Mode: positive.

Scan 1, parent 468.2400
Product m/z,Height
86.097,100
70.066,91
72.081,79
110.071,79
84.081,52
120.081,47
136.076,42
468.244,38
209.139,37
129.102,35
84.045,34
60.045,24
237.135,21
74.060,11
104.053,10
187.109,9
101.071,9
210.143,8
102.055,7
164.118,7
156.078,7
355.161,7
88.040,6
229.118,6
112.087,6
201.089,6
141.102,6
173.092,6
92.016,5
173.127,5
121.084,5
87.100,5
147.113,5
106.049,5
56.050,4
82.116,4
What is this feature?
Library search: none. Tentative formulas, best first: C28H30N5O2+, score 0.20. Low-mass fragments fit 173.092 C7H13N2O3+, 164.118 C9H14N3+, 141.102 C7H13N2O+, 136.076 C8H10NO+, 120.081 C8H10N+, 112.087 C5H10N3+, 110.071 C5H8N3+, 102.055 C4H8NO2+, 101.071 C4H9N2O+, 88.040 C3H6NO2+, 86.097 C5H12N+, 84.081 C5H10N+, 84.045 C4H6NO+, 74.060 C3H8NO+, 72.081 C4H10N+, 70.066 C4H8N+, 60.045 C2H6NO+. Possible markers: 136.076 (tyrosine immonium), 120.081 (phenylalanine immonium), 110.071 (histidine immonium). Eluted at 1.9 min.

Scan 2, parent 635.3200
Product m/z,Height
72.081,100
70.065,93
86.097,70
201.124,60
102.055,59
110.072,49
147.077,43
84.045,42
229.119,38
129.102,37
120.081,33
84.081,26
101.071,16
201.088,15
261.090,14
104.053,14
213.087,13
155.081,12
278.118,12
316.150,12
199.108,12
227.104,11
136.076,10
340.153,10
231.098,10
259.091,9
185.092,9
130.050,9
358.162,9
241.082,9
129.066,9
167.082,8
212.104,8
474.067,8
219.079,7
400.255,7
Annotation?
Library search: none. No formula scored well. Low-mass fragments fit 167.082 C8H11N2O2+, 147.077 C5H11N2O3+, 136.076 C8H10NO+, 130.050 C5H8NO3+, 129.066 C5H9N2O2+, 120.081 C8H10N+, 110.072 C5H8N3+, 102.055 C4H8NO2+, 101.071 C4H9N2O+, 86.097 C5H12N+, 84.081 C5H10N+, 84.045 C4H6NO+, 72.081 C4H10N+, 70.065 C4H8N+. Possible markers: 120.081 (phenylalanine immonium), 110.072 (histidine immonium), 86.097 (leucine or isoleucine immonium). Eluted at 2.1 min.

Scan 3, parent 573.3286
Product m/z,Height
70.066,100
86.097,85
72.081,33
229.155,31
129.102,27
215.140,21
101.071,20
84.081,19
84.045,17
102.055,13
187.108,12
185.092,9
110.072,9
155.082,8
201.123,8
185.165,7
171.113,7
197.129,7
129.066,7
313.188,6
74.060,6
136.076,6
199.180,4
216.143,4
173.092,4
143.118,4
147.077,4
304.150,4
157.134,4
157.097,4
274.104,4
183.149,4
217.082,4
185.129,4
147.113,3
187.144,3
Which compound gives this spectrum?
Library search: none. Tentative formulas, best first: C30H45N4O7+, score 0.16. Low-mass fragments fit 171.113 C8H15N2O2+, 155.082 C7H11N2O2+, 129.066 C5H9N2O2+, 110.072 C5H8N3+, 102.055 C4H8NO2+, 101.071 C4H9N2O+, 86.097 C5H12N+, 84.081 C5H10N+, 84.045 C4H6NO+, 74.060 C3H8NO+, 72.081 C4H10N+, 70.066 C4H8N+. Possible markers: 86.097 (leucine or isoleucine immonium), 84.081 (lysine or pipecolate immonium), 84.045 (glutamate or glutamine fragment). Eluted at 2.1 min.

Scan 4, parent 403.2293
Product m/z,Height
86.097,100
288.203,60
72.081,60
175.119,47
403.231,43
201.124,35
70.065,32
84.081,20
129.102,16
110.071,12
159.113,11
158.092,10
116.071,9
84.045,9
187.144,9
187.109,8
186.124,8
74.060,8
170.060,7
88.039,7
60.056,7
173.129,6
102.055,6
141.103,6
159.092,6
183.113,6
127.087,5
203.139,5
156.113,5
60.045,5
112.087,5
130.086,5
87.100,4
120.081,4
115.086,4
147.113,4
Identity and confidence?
C16H31N6O6+; most likely C16H30N6O6 as [M+H]+. No structure assigned. Eluted at 2.1 min.
Peak assignments: 60.045 = C2H6NO+; 70.065 = C4H8N+; 72.081 = C4H10N+; 74.060 = C3H8NO+; 84.045 = C4H6NO+; 84.081 = C5H10N+; 86.097 = C5H12N+; 88.039 = C3H6NO2+; 102.055 = C4H8NO2+; 110.071 = C5H8N3+; 112.087 = C5H10N3+; 115.086 = C5H11N2O+; 116.071 = C5H10NO2+; 120.081 = C8H10N+; 127.087 = C6H11N2O+; 130.086 = C6H12NO2+; 141.103 = C7H13N2O+; 147.113 = C6H15N2O2+; 156.113 = C7H14N3O+; 158.092 = C6H12N3O2+; 159.092 = C10H11N2+; 159.113 = C7H15N2O2+; 170.060 = C11H8NO+; 173.129 = C8H17N2O2+; 175.119 = C6H15N4O2+; 183.113 = C9H15N2O2+; 186.124 = C8H16N3O2+; 187.109 = C8H15N2O3+; 187.144 = C9H19N2O2+; 201.124 = C9H17N2O3+; 203.139 = C9H19N2O3+; 288.203 = C12H26N5O3+ (loss of C4H5NO3); 403.231 = precursor
Possible structures for C16H30N6O6 [M+H]+ (probability): aspartylleucylarginine, CC(C)CC(NC(=O)C(N)CC(=O)O)C(=O)NC(CCCN=C(N)N)C(=O)O, p=30%; Asp-Ile-Arg, CCC(C)C(NC(=O)C(N)CC(=O)O)C(=O)NC(CCCN=C(N)N)C(=O)O, p=25%; none of these, p=45%

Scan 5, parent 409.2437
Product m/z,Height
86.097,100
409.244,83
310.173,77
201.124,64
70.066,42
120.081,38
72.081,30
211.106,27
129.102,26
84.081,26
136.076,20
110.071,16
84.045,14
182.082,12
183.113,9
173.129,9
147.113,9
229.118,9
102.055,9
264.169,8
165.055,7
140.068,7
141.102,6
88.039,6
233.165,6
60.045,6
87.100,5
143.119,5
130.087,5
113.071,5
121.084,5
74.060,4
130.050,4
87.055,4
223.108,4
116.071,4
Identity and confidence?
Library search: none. No formula scored well. Low-mass fragments fit 173.129 C8H17N2O2+, 147.113 C6H15N2O2+, 143.119 C7H15N2O+, 136.076 C8H10NO+, 120.081 C8H10N+, 110.071 C5H8N3+, 102.055 C4H8NO2+, 88.039 C3H6NO2+, 86.097 C5H12N+, 84.081 C5H10N+, 84.045 C4H6NO+, 72.081 C4H10N+, 70.066 C4H8N+, 60.045 C2H6NO+. Possible markers: 136.076 (tyrosine immonium), 120.081 (phenylalanine immonium), 110.071 (histidine immonium). Eluted at 2.1 min.

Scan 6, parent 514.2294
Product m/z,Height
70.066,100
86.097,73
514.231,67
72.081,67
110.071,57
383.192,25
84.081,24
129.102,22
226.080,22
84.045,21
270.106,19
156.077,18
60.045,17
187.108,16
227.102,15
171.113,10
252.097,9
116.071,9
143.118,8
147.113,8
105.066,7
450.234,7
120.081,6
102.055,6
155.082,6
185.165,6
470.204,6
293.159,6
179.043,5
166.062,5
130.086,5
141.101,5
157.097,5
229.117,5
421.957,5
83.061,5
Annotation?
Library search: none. Tentative formulas, best first: C25H32N5O7+, score 0.12. Low-mass fragments fit 156.077 C6H10N3O2+, 155.082 C7H11N2O2+, 147.113 C6H15N2O2+, 143.118 C7H15N2O+, 120.081 C8H10N+, 116.071 C5H10NO2+, 110.071 C5H8N3+, 105.066 C3H9N2O2+, 102.055 C4H8NO2+, 86.097 C5H12N+, 84.081 C5H10N+, 84.045 C4H6NO+, 72.081 C4H10N+, 70.066 C4H8N+, 60.045 C2H6NO+. Possible markers: 110.071 (histidine immonium), 86.097 (leucine or isoleucine immonium), 84.081 (lysine or pipecolate immonium). Eluted at 1.9 min.

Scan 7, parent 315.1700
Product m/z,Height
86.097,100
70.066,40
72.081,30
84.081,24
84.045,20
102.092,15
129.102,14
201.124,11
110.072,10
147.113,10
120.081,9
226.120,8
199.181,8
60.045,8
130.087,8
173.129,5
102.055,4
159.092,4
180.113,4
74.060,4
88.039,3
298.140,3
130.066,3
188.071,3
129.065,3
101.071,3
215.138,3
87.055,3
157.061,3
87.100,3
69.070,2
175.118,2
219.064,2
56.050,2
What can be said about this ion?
Best ion formula, uncertain: C18H23N2O3+. This spectrum alone may not be enough to confirm it. Eluted at 1.9 min.
Peak assignments: 60.045 = C2H6NO+; 70.066 = C4H8N+; 72.081 = C4H10N+; 84.045 = C4H6NO+; 84.081 = C5H10N+; 86.097 = C5H12N+; 102.055 = C4H8NO2+; 102.092 = C5H12NO+; 120.081 = C8H10N+ (loss of C10H13NO3); 130.087 = C6H12NO2+ (loss of C12H11NO); 147.113 = C6H15N2O2+ (loss of C12H8O); 159.092 = C10H11N2+ (loss of C8H12O3); 173.129 = C8H17N2O2+ (loss of C10H6O); 201.124 = C9H17N2O3+ (loss of C9H6)

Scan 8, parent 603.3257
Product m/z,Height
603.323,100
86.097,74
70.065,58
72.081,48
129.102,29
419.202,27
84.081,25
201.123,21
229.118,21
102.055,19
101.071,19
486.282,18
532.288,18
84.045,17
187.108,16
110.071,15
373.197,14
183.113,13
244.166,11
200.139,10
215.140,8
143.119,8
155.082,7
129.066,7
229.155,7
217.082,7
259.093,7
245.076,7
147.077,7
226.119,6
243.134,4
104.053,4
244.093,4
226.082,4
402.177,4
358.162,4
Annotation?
C26H44N8NaO7+; most likely C26H44N8O7 as [M+Na]+. No structure assigned. Another ion of the same compound would help confirm this. Eluted at 2.1 min.
Peak assignments: 70.065 = C4H8N+; 72.081 = C4H10N+; 84.045 = C4H6NO+; 84.081 = C5H10N+; 86.097 = C5H12N+; 101.071 = C4H9N2O+; 102.055 = C4H8NO2+; 110.071 = C5H8N3+; 129.066 = C5H9N2O2+; 143.119 = C7H15N2O+; 147.077 = C5H11N2O3+; 155.082 = C7H11N2O2+; 183.113 = C9H15N2O2+; 187.108 = C8H15N2O3+; 200.139 = C9H18N3O2+; 201.123 = C9H17N2O3+; 215.140 = C10H19N2O3+; 217.082 = C8H13N2O5+; 226.119 = C10H16N3O3+; 229.155 = C11H21N2O3+; 244.166 = C11H22N3O3+; 603.323 = precursor

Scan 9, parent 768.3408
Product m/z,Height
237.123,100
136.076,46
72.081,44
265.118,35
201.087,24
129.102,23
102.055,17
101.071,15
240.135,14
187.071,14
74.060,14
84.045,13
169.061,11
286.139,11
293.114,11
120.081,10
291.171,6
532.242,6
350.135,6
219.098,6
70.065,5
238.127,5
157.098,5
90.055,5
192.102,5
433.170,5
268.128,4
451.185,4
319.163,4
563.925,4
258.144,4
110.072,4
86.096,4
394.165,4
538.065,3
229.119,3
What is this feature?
C33H50N7O14+; most likely C33H49N7O14 as [M+H]+. No structure assigned. Class: Polypeptides. Eluted at 2.1 min.
Peak assignments: 70.065 = C4H8N+; 72.081 = C4H10N+; 74.060 = C3H8NO+; 84.045 = C4H6NO+; 90.055 = C3H8NO2+; 101.071 = C4H9N2O+; 102.055 = C4H8NO2+; 120.081 = C8H10N+; 136.076 = C8H10NO+; 157.098 = C7H13N2O2+; 169.061 = C7H9N2O3+; 187.071 = C7H11N2O4+; 192.102 = C11H14NO2+; 201.087 = C8H13N2O4+; 219.098 = C8H15N2O5+; 237.123 = C12H17N2O3+; 240.135 = C11H18N3O3+; 265.118 = C13H17N2O4+; 291.171 = C16H23N2O3+; 293.114 = C14H17N2O5+; 350.135 = C16H20N3O6+
Possible structures for C33H49N7O14 [M+H]+ (probability): CC(NC(=O)C(CCC(=O)O)NC(=O)C(NC(=O)CNC(=O)C(CCC(=O)O)NC(=O)C(Cc1ccc(O)cc1)NC(=O)C(N)C(C)O)C(C)C)C(=O)O (in silico), p=17%; none of these, p=83%

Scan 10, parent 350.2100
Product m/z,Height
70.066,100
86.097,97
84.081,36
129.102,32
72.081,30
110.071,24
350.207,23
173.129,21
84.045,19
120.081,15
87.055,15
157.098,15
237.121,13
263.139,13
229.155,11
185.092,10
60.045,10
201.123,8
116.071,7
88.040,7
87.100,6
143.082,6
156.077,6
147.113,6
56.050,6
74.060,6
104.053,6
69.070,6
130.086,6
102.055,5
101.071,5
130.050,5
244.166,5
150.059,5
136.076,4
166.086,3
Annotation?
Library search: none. Tentative formulas, best first: C16H33NO5P+, score 0.09. Low-mass fragments fit 173.129 C8H17N2O2+, 157.098 C7H13N2O2+, 147.113 C6H15N2O2+, 143.082 C6H11N2O2+, 130.086 C6H12NO2+, 130.050 C5H8NO3+, 120.081 C8H10N+, 116.071 C5H10NO2+, 110.071 C5H8N3+, 102.055 C4H8NO2+, 101.071 C4H9N2O+, 88.040 C3H6NO2+, 87.055 C3H7N2O+, 86.097 C5H12N+, 84.081 C5H10N+, 84.045 C4H6NO+, 74.060 C3H8NO+, 72.081 C4H10N+, 70.066 C4H8N+, 69.070 C5H9+, 60.045 C2H6NO+, 56.050 C3H6N+. Possible markers: 120.081 (phenylalanine immonium), 110.071 (histidine immonium), 86.097 (leucine or isoleucine immonium). Eluted at 2.1 min.

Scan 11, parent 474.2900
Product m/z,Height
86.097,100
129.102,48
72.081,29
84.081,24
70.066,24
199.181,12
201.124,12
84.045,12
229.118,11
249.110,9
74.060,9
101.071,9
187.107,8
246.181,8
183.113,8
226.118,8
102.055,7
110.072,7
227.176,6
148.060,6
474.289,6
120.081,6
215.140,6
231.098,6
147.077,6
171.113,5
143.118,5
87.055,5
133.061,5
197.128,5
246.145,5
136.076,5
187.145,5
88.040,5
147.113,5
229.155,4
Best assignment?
Best ion formula, uncertain: C21H40N5O7+. Eluted at 1.9 min.
Peak assignments: 70.066 = C4H8N+; 72.081 = C4H10N+; 74.060 = C3H8NO+; 84.045 = C4H6NO+; 84.081 = C5H10N+; 86.097 = C5H12N+; 87.055 = C3H7N2O+; 88.040 = C3H6NO2+; 101.071 = C4H9N2O+; 102.055 = C4H8NO2+; 110.072 = C5H8N3+; 120.081 = C8H10N+; 133.061 = C4H9N2O3+; 136.076 = C8H10NO+; 143.118 = C7H15N2O+; 147.077 = C5H11N2O3+; 147.113 = C6H15N2O2+; 148.060 = C5H10NO4+; 171.113 = C8H15N2O2+; 183.113 = C9H15N2O2+; 187.107 = C8H15N2O3+; 187.145 = C9H19N2O2+; 197.128 = C10H17N2O2+; 199.181 = C11H23N2O+; 201.124 = C9H17N2O3+; 215.140 = C10H19N2O3+; 226.118 = C10H16N3O3+; 227.176 = C12H23N2O2+; 229.118 = C10H17N2O4+; 229.155 = C11H21N2O3+; 231.098 = C9H15N2O5+; 246.145 = C10H20N3O4+; 246.181 = C11H24N3O3+; 474.289 = precursor

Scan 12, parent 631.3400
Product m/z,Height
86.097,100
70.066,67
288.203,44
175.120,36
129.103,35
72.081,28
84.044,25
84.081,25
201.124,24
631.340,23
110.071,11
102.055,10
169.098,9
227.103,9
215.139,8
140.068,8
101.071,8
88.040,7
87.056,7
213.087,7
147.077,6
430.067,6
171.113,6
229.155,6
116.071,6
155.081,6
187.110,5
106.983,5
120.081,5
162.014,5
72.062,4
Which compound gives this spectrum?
C26H47N8O10+; most likely C26H46N8O10 as [M+H]+. No structure assigned. Eluted at 2.0 min.
Peak assignments: 70.066 = C4H8N+; 72.081 = C4H10N+; 84.044 = C4H6NO+; 84.081 = C5H10N+; 86.097 = C5H12N+; 87.056 = C3H7N2O+; 88.040 = C3H6NO2+; 101.071 = C4H9N2O+; 102.055 = C4H8NO2+; 110.071 = C5H8N3+; 116.071 = C5H10NO2+; 120.081 = C8H10N+; 147.077 = C5H11N2O3+; 155.081 = C7H11N2O2+; 169.098 = C8H13N2O2+; 171.113 = C8H15N2O2+; 175.120 = C6H15N4O2+; 201.124 = C9H17N2O3+; 213.087 = C9H13N2O4+; 215.139 = C10H19N2O3+; 227.103 = C10H15N2O4+; 229.155 = C11H21N2O3+; 288.203 = C12H26N5O3+; 631.340 = precursor

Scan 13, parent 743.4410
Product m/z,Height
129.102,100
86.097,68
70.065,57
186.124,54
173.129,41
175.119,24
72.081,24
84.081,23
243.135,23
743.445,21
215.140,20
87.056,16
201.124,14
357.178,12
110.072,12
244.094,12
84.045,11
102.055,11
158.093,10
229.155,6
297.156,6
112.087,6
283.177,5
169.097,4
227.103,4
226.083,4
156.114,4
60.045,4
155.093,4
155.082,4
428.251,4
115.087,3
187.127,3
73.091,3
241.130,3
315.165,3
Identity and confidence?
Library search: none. No formula scored well. Low-mass fragments fit 173.129 C8H17N2O2+, 158.093 C6H12N3O2+, 112.087 C5H10N3+, 110.072 C5H8N3+, 102.055 C4H8NO2+, 87.056 C3H7N2O+, 86.097 C5H12N+, 84.081 C5H10N+, 84.045 C4H6NO+, 72.081 C4H10N+, 70.065 C4H8N+. Possible markers: 86.097 (leucine or isoleucine immonium), 84.081 (lysine or pipecolate immonium), 70.065 (proline immonium). Eluted at 2.2 min.

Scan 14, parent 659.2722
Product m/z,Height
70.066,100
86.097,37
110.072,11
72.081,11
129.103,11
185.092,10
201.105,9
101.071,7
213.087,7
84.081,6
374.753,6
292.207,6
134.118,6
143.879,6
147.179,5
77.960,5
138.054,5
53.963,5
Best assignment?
C27H43N6O11S+; most likely C27H42N6O11S as [M+H]+. No structure assigned. A better scan would help confirm this. Eluted at 1.9 min.
Peak assignments: 70.066 = C4H8N+; 72.081 = C4H10N+; 84.081 = C5H10N+; 86.097 = C5H12N+; 101.071 = C4H9N2O+; 110.072 = C5H8N3+; 134.118 = C6H16NO2+; 185.092 = C8H13N2O3+; 201.105 = C9H17N2OS+; 213.087 = C9H13N2O4+

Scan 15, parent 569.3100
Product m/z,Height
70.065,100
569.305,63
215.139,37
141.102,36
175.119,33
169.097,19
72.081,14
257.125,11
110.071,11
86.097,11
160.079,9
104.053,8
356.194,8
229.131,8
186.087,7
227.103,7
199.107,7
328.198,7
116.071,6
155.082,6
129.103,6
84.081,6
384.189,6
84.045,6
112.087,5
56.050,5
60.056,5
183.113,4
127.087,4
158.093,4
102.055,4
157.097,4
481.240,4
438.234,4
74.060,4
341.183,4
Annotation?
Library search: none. Tentative formulas, best first: C28H46ClN4O6+, score 0.11. Low-mass fragments fit 169.097 C8H13N2O2+, 155.082 C7H11N2O2+, 141.102 C7H13N2O+, 116.071 C5H10NO2+, 112.087 C5H10N3+, 110.071 C5H8N3+, 86.097 C5H12N+, 84.081 C5H10N+, 84.045 C4H6NO+, 72.081 C4H10N+, 70.065 C4H8N+. Possible markers: 70.065 (proline immonium). Eluted at 2.2 min.

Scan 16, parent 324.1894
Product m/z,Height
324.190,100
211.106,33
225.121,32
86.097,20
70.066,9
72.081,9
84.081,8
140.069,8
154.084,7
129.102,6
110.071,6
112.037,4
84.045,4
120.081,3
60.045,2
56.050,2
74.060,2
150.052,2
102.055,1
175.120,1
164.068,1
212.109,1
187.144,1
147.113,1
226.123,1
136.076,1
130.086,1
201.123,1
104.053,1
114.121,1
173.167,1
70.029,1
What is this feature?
C14H27N3NaO4+; most likely C14H27N3O4 as [M+Na]+. No structure assigned. Eluted at 1.8 min.
Peak assignments: 56.050 = C3H6N+; 60.045 = C2H6NO+; 70.066 = C4H8N+; 72.081 = C4H10N+; 74.060 = C3H8NO+; 84.045 = C4H6NO+; 84.081 = C5H10N+; 86.097 = C5H12N+; 102.055 = C4H8NO2+; 110.071 = C5H8N3+; 112.037 = C3H7NNaO2+; 120.081 = C8H10N+; 140.069 = C5H11NNaO2+ (loss of C9H16N2O2); 150.052 = C6H9NNaO2+ (loss of C8H18N2O2); 154.084 = C6H13NNaO2+ (loss of C8H14N2O2); 211.106 = C8H16N2NaO3+ (loss of C6H11NO); 225.121 = C9H18N2NaO3+ (loss of C5H9NO); 324.190 = precursor

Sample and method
Source: Mus musculus
MS platform: Q Exactive
Study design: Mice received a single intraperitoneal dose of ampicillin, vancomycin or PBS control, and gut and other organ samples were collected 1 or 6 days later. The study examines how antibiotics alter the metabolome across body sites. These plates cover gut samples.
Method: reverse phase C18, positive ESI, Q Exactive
Extract: methanol-water (1:1)
Project: ABX 3D Mouse Plates 1-16
Tags: 3DMouse
Accession: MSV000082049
